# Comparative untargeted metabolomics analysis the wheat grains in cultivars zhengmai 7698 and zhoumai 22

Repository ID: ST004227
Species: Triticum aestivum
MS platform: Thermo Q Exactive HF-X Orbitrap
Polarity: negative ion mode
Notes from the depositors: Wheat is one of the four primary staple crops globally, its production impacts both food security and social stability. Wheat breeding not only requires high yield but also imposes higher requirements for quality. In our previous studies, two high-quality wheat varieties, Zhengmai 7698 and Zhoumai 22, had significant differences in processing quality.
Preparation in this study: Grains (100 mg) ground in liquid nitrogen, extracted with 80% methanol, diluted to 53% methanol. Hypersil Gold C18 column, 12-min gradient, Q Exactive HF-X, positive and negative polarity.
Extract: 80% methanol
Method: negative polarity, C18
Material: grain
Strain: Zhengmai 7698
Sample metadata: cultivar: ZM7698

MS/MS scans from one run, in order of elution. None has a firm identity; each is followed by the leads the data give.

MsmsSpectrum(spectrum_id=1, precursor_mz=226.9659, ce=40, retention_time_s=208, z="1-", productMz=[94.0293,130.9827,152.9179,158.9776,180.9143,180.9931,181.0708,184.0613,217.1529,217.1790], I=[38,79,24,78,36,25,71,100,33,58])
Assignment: Reads as inorganic or metal-containing ion. This scan alone may not settle the call. Confidence 0.78. The spectrum may be mixed.

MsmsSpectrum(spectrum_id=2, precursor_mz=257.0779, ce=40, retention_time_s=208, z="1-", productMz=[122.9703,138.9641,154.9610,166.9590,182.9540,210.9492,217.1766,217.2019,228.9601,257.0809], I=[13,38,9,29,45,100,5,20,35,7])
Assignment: Reads as inorganic or metal-containing ion. Confidence 0.80. The spectrum may be mixed.

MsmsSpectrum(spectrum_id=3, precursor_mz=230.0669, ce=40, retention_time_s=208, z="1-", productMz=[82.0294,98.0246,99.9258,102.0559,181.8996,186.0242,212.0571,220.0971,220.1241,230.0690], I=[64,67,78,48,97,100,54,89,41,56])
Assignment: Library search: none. No confident formula. Neutral losses: C5H8O4 to 98.0246. The spectrum may be mixed.

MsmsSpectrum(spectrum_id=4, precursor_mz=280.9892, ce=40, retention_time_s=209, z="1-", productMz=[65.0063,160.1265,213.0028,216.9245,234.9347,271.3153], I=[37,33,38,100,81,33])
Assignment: Reads as inorganic or metal-containing ion. This scan alone may not settle the call. Confidence 0.78. The spectrum may be mixed.

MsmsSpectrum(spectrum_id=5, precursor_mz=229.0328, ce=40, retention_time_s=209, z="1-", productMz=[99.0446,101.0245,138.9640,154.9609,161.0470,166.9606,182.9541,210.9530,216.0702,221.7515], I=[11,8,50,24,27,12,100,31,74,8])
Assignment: Reads as inorganic or metal-containing ion. Confidence 0.80. The spectrum may be mixed.

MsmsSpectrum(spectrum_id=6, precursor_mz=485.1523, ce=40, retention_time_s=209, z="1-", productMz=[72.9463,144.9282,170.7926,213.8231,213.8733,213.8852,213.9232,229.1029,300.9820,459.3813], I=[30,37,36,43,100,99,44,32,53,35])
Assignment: Ion formula probably C18H29O15-. This scan alone may not settle the call. Much of the strong signal is not assigned to this ion.

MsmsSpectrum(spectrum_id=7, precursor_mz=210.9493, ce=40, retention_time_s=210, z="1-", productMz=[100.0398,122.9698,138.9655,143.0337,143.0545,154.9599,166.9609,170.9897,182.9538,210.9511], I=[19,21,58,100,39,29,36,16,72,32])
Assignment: Reads as inorganic or metal-containing ion. Confidence 0.80. The spectrum may be mixed.

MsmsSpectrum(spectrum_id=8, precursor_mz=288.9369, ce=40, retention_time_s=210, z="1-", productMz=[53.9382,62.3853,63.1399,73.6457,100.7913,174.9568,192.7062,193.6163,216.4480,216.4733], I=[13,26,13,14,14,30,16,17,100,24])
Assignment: Reads as inorganic or metal-containing ion. This scan alone may not settle the call. Confidence 0.78.

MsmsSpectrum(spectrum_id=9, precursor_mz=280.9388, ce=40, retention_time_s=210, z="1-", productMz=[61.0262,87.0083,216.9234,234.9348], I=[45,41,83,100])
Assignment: Reads as inorganic or metal-containing ion. Confidence 0.80. The spectrum may be mixed.

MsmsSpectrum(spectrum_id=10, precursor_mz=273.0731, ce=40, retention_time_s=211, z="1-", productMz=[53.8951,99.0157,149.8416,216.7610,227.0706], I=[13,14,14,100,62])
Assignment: The ion is C10H13N2O7-. This scan alone may not settle the call. Much of the strong signal is not assigned to this ion.

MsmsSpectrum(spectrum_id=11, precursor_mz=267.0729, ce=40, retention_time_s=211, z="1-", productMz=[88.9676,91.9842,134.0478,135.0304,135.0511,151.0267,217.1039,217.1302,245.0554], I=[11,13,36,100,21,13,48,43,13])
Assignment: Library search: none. No confident formula. Neutral losses: C5H8O4 to 135.0304.

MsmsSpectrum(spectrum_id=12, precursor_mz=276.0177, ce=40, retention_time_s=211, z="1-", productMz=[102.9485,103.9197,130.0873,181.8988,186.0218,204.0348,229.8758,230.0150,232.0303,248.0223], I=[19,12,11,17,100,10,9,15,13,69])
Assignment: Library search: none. Candidate ion formulas, none certain: C9H10NO7S-, score 0.45.

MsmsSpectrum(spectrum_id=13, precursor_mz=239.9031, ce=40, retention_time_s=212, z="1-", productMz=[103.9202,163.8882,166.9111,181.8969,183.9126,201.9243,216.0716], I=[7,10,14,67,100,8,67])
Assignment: Reads as inorganic or metal-containing ion. Confidence 0.80.

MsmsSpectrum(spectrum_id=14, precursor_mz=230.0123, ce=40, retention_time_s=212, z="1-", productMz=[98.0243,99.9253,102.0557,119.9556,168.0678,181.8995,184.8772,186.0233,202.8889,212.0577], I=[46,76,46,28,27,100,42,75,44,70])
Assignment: Reads as inorganic or metal-containing ion. This scan alone may not settle the call. Confidence 0.78. The spectrum may be mixed.

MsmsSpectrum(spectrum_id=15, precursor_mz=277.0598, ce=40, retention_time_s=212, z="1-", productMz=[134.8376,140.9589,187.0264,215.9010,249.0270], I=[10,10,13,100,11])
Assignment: Reads as inorganic or metal-containing ion. Confidence 0.65.

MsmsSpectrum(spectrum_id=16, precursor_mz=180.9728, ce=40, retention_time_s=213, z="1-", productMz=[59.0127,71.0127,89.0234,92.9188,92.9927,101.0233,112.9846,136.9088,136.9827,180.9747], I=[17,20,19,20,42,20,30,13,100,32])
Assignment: Reads as inorganic or metal-containing ion. Confidence 0.80. The spectrum may be mixed.

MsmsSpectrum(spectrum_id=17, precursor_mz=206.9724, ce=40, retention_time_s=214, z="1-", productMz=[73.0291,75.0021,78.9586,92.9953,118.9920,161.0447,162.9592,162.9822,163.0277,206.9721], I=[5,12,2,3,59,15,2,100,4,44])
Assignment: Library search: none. No confident formula. Neutral losses: CO2 to 162.9822. The spectrum may be mixed.

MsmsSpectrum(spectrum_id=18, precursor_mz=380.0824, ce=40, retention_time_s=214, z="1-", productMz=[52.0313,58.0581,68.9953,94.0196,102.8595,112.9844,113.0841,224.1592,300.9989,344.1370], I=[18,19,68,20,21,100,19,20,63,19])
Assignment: Ion formula probably C12H15N5NaO8-. Another ion of the same compound would help confirm this. Confidence 0.77.
Fragment ions: 68.9953 CH2NaO2- | 112.9844 C2H2NaO4-

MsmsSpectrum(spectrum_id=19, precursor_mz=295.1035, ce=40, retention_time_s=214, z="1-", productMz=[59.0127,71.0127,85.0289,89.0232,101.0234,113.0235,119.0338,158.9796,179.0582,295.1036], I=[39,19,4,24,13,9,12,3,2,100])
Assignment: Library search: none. No confident formula.

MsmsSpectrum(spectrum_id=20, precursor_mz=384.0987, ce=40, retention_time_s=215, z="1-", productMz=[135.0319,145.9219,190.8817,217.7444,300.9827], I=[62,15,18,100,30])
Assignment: Ion formula probably C14H18N5O6S-. This scan alone may not settle the call. Much of the strong signal is not assigned to this ion.

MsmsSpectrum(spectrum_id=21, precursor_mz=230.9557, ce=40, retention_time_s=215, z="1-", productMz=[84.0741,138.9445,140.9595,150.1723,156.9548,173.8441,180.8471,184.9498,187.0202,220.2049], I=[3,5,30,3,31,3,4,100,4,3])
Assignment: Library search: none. No confident formula. Neutral losses: CH2O2 to 184.9498, C2H2O3 to 156.9548.

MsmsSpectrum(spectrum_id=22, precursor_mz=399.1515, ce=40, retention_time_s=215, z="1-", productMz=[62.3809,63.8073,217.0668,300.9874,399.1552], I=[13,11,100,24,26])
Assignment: The ion is C15H27O12-. This scan alone may not settle the call. Much of the strong signal is not assigned to this ion.

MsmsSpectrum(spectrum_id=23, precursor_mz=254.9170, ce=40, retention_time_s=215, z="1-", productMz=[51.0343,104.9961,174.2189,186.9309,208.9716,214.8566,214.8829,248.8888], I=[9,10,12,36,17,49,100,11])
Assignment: Reads as inorganic or metal-containing ion. Confidence 0.80. The spectrum may be mixed.

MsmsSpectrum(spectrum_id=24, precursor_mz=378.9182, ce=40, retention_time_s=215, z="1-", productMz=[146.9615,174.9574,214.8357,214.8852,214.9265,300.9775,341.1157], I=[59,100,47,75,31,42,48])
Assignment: Reads as inorganic or metal-containing ion. Confidence 0.65. The spectrum may be mixed.

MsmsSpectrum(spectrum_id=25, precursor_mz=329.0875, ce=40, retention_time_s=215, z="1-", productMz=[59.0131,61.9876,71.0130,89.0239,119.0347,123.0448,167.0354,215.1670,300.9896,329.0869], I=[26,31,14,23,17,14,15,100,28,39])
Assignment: Ion formula probably C14H17O9-.

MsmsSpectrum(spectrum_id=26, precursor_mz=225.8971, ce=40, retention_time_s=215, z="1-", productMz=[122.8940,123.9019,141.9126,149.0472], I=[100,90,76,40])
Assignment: Reads as inorganic or metal-containing ion. Confidence 0.65.

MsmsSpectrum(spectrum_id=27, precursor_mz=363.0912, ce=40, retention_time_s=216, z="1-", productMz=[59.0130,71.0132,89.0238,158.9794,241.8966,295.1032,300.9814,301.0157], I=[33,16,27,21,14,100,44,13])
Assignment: The ion is C12H20NaO11-. Another ion of the same compound would help confirm this.

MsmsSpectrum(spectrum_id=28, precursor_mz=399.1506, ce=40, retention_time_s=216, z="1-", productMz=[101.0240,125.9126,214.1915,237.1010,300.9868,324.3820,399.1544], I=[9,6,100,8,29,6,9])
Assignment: The ion is C15H27O12-. This scan alone may not settle the call. Confidence 0.90.
Structure candidates for C15H28O12 [M-H]-, most likely first: CC1OC(OC(CO)COC2OC(CO)C(O)C(O)C2O)C(O)C(O)C1O 0.22 | 2-(D-glucopyranosyloxy)-3-hydroxypropyl L-fucopyranoside, CC1OC(OCC(CO)OC2OC(CO)C(O)C(O)C2O)C(O)C(O)C1O 0.05 | COCC1OC(OC2C(CO)OC(O)C(OC)C2O)C(OC)C(O)C1OO 0.05 | CC(O)COCC1(OC2OC(CO)C(O)C(O)C2O)OC(CO)C(O)C1O 0.04 | something else 0.64
Fragment ions: 101.0240 C4H5O3-

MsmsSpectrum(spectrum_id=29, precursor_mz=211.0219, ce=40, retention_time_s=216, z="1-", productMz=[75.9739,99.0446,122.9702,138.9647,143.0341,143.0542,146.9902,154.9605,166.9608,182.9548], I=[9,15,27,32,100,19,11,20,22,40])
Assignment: Reads as inorganic or metal-containing ion. Confidence 0.80. The spectrum may be mixed.

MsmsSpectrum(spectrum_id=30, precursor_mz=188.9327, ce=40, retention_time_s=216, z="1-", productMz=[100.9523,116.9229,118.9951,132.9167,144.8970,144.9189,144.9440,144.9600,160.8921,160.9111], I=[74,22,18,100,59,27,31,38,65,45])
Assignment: Reads as inorganic or metal-containing ion. Confidence 0.80. The spectrum may be mixed.

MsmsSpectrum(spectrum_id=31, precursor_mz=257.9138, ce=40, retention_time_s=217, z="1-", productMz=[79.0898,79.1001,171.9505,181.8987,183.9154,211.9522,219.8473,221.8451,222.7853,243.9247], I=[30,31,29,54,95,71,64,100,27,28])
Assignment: Reads as inorganic or metal-containing ion. Confidence 0.80.

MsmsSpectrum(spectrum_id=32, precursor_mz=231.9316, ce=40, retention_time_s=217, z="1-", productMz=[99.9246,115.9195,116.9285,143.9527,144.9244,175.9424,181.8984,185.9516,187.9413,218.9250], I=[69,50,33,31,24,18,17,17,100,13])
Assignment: Reads as inorganic or metal-containing ion. Confidence 0.80.

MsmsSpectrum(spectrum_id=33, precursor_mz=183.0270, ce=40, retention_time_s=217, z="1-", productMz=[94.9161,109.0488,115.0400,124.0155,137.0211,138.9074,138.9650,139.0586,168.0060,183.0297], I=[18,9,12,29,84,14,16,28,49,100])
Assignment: Ion formula probably C8H7O5-. The spectrum may be mixed.

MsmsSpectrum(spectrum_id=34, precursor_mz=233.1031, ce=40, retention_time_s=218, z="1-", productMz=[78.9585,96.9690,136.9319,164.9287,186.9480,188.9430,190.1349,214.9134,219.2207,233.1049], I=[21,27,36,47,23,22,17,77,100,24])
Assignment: Reads as inorganic or metal-containing ion. This scan alone may not settle the call. Confidence 0.78. The spectrum may be mixed.
